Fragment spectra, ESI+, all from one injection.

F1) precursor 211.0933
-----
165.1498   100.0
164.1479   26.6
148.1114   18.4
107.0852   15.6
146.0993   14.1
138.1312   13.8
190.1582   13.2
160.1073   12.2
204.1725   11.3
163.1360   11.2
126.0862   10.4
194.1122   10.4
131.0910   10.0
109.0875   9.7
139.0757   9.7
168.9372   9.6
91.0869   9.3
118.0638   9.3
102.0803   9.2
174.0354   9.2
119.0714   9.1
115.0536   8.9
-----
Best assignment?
Fragments with one fitting formula: 160.1073 C6H14N3O2+, 91.0869 C3H11N2O+. RT 257 s.

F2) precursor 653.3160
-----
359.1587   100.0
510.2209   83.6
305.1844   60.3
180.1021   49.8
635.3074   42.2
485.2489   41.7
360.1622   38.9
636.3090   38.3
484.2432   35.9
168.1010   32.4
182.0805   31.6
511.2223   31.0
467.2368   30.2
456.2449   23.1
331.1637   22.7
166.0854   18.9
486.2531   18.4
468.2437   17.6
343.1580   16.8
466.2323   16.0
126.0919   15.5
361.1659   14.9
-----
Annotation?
Precursor loses H2O to 635.3074. Ranked ion formulas (unconfirmed): C37H44F3N2O5+ 0.79; C34H45N4O9+ 0.19. The first would be C37H43F3N2O5 as [M+H]+. Assuming C37H44F3N2O5+: fragments: 635.3074 C37H42F3N2O4+, 182.0805 C9H12NO3+, 168.1010 C9H14NO2+, 166.0854 C9H12NO2+, 126.0919 C7H12NO+. RT 273 s.

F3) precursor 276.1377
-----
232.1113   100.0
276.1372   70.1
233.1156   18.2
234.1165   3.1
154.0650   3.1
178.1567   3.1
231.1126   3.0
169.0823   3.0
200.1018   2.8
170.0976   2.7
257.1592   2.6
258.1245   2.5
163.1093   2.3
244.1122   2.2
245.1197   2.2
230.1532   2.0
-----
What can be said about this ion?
Ranked ion formulas (unconfirmed): C19H18NO+ 0.96. The first would be C19H17NO as [M+H]+. RT 276 s.

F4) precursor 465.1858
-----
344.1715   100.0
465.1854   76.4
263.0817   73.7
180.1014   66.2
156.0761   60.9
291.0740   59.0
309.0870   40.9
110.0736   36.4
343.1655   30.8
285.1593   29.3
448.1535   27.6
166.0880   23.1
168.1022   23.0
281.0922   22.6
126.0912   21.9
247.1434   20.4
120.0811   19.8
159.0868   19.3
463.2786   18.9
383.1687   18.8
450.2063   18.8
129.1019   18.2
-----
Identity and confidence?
Fragments with one fitting formula: 156.0761 C6H10N3O2+, 120.0811 C8H10N+. Possible markers: 120.0811 (phenylalanine immonium). RT 282 s.

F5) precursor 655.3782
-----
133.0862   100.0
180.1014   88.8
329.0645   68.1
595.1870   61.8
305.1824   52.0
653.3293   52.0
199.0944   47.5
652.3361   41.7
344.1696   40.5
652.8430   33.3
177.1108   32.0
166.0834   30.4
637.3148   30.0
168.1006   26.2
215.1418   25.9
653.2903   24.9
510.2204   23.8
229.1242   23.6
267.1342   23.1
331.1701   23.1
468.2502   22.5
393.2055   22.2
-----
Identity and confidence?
Fragments with one fitting formula: 133.0862 C6H13O3+. Possible markers: 133.0862 (polyethylene glycol unit). RT 285 s.

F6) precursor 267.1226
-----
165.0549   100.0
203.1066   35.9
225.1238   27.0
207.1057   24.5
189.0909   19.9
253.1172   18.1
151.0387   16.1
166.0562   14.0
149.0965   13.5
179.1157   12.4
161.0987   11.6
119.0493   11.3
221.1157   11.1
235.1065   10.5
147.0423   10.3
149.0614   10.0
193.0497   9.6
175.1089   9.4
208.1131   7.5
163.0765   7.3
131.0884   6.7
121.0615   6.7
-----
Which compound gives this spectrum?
Precursor loses CH2O2 + H2O to 203.1066. Ranked ion formulas (unconfirmed): C14H19O5+ 0.82. The first would be C14H18O5 as [M+H]+. Assuming C14H19O5+: fragments: 203.1066 C13H15O2+, 193.0497 C10H9O4+, 189.0909 C12H13O2+, 165.0549 C9H9O3+, 151.0387 C8H7O3+, 149.0965 C10H13O+, 119.0493 C8H7O+. RT 288 s.

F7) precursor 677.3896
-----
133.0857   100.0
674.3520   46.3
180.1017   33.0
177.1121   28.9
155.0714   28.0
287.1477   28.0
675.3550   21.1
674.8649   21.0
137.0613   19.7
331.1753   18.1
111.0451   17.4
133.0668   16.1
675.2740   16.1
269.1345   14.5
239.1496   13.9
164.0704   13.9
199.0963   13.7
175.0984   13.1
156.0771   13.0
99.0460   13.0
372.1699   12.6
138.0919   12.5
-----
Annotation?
Fragments with one fitting formula: 138.0919 C8H12NO+. RT 288 s.

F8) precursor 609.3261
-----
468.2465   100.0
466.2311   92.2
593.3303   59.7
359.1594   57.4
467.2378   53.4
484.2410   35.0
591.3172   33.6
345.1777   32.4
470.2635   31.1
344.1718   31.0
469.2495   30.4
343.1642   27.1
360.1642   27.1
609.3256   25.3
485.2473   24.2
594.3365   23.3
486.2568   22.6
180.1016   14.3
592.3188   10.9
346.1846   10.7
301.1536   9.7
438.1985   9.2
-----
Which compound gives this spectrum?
Ion C33H45N4O7+, likely [M+H]+ of C33H44N4O7; structure open. RT 295 s.

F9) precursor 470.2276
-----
180.1018   100.0 = C10H14NO2+
345.1431   63.7 = C18H21N2O5+
347.1562   29.5
412.2209   18.6 = C23H30N3O4+ (loss of C2H2O2)
303.1659   18.1
346.1463   14.8
287.1374   13.9 = C16H19N2O3+
348.1580   11.1
317.1433   9.1
305.1731   8.8
330.1363   8.0
344.1698   7.0
181.1070   6.8
311.1626   6.8
120.0811   6.3 = C8H10N+
178.0878   6.0
138.0867   6.0 = C3H12N3O3+
166.0867   5.7 = C9H12NO2+
195.0964   5.7
257.1270   5.6 = C15H17N2O2+
126.0884   5.3
215.1388   5.3 = C10H19N2O3+
-----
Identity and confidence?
Tentative composition C25H32N3O6+. RT 331 s.

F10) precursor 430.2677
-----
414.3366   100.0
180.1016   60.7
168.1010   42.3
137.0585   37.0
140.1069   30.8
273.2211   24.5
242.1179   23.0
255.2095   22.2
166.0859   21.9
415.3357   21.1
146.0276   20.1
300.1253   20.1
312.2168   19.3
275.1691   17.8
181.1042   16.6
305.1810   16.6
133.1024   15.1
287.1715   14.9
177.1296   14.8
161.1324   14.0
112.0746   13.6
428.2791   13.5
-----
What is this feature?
Fragments with one fitting formula: 161.1324 C12H17+, 140.1069 C8H14NO+. RT 357 s.

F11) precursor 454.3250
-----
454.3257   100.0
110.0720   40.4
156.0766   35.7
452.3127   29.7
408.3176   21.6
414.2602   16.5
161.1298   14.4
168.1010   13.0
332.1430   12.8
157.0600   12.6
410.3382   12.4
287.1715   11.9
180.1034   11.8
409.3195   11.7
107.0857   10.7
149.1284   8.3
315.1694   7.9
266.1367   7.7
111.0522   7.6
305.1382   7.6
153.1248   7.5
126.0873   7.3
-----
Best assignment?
Fragments with one fitting formula: 157.0600 C6H9N2O3+, 156.0766 C6H10N3O2+, 149.1284 C6H17N2O2+, 107.0857 C8H11+. Ranked ion formulas (unconfirmed): C24H44N3O5+ 0.25. RT 360 s.

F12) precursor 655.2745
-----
655.2743   100.0 = C36H39N4O8+ (precursor)
596.2601   2.3 = C34H36N4O6+•
180.1021   2.3 = C10H14NO2+
597.2598   1.8 = C35H37N2O7+ (loss of CH2N2O)
309.1812   1.5 = C16H25N2O4+
303.1719   1.5 = C20H21N3+•
291.1710   1.3 = C16H23N2O3+
168.1019   1.0 = C9H14NO2+
210.1119   0.9 = C11H16NO3+
126.0931   0.9
653.3242   0.8
275.1369   0.8
607.3149   0.8
273.1591   0.7 = C16H21N2O2+
482.2303   0.7
523.2374   0.7 = C33H33NO5+•
470.2577   0.7 = C33H32N3+
635.3392   0.7
238.1098   0.7 = C15H14N2O+•
430.2591   0.7
501.2174   0.6 = C33H29N2O3+
636.4314   0.6
-----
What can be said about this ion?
Tentative composition C36H39N4O8+. RT 368 s.

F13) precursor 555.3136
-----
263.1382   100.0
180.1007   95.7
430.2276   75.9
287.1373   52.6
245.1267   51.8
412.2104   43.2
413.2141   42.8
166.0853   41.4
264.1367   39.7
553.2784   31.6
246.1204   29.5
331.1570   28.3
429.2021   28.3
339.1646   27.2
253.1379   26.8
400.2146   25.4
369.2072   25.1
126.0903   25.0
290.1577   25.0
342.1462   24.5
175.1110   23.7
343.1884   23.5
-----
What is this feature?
Not annotated. RT 374 s.

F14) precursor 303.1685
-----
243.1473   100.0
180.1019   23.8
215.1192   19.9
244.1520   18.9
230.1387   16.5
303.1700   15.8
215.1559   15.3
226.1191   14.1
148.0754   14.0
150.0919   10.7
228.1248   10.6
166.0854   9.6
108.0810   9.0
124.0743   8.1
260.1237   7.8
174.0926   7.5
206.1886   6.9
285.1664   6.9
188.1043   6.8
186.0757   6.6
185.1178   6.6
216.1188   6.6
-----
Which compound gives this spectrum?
Tentative composition C17H23N2O3+. Possibly formed in the source. RT 375 s.

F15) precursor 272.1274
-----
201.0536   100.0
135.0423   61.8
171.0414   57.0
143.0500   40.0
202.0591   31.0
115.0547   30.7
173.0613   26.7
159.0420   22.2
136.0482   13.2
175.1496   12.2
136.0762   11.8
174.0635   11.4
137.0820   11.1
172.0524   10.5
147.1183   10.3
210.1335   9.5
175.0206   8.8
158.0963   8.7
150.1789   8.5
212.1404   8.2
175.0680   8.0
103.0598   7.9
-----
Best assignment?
Ion formula C16H18NO3+; adduct and structure open. A better scan would help confirm this. RT 393 s.

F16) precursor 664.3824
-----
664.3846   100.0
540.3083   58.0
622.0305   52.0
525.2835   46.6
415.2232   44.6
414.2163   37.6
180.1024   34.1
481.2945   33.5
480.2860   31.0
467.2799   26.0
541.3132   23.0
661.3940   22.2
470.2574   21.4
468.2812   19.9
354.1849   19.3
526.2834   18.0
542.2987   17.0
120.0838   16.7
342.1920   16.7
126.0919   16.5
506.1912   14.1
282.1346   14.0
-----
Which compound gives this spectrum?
Fragments with one fitting formula: 126.0919 C7H12NO+. RT 407 s.

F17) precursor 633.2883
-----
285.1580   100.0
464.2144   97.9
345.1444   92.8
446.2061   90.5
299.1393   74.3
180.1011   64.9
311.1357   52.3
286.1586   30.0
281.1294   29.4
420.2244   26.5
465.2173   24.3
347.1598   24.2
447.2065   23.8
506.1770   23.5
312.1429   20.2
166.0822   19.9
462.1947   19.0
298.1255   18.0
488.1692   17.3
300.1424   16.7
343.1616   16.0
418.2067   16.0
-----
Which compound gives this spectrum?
Not annotated. RT 415 s.

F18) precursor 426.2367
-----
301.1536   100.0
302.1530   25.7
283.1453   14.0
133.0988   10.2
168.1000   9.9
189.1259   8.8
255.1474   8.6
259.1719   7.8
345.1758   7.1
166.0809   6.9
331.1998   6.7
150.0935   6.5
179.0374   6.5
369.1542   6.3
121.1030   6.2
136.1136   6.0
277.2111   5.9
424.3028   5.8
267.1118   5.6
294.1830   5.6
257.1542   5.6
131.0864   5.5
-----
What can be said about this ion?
Unassigned. RT 420 s.

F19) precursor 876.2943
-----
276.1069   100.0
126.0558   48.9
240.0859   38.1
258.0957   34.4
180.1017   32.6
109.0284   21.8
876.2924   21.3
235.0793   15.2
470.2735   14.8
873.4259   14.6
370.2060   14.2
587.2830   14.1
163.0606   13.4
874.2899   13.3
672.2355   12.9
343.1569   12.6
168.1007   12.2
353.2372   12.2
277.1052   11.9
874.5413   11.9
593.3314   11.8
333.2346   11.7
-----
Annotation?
Fragments with one fitting formula: 126.0558 C6H8NO2+, 109.0284 C6H5O2+. RT 422 s.

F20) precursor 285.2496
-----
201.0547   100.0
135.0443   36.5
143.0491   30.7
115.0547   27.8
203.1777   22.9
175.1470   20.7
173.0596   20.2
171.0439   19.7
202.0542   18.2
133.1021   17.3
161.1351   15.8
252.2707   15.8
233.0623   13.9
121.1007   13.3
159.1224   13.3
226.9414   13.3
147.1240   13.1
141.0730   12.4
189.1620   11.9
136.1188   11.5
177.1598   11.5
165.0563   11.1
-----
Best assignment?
Unassigned. RT 471 s.

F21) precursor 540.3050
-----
481.2301   100.0 = C23H39NaO7P+ (loss of C3H9N)
482.2341   38.6
146.9837   32.2 = C4H4O4P+
104.1068   30.5 = C5H14NO+
335.2537   22.4
168.1055   18.9
107.0864   16.7 = C8H11+
177.0866   14.3
437.1966   14.3
537.3210   14.1
272.1553   13.1
121.0990   12.6
133.0996   12.5
159.1157   12.3
163.1112   12.2 = C11H15O+
173.1310   12.1
343.2346   12.1
145.1021   11.6 = C11H13+
485.2954   11.4
223.1736   11.0
538.3445   10.9
191.0714   10.8
-----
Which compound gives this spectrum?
Tentatively the lipid LPC 18:3 (C26H48NO7P, [M+Na]+). RT 485 s.

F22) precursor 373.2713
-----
357.2777   100.0
147.1165   54.2 = C11H15+
175.1485   52.9 = C13H19+
107.0867   50.7
121.1021   50.0 = C9H13+
247.1683   46.0 = C16H23O2+
135.1164   45.6 = C10H15+
201.1627   43.0 = C15H21+
337.2505   42.7
355.2615   41.8 = C24H35O2+ (loss of H2O)
161.1313   40.5
133.1016   39.8 = C10H13+
159.1179   33.0
261.1842   31.7 = C17H25O2+
229.1561   31.4
173.1322   31.0 = C13H17+
215.1790   31.0 = C16H23+
105.0708   29.9 = C8H9+
149.1322   29.5 = C11H17+
358.2796   27.6
199.1489   25.9 = C15H19+
163.1480   24.1 = C12H19+
-----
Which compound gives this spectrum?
Ion formula C24H37O3+; adduct and structure open. Likely class: Steroids and steroid derivatives. RT 491 s.

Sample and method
Sample origin: Homo sapiens
MS platform: maXis
Sample: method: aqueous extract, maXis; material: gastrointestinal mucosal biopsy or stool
Dataset: Human dataset
MassIVE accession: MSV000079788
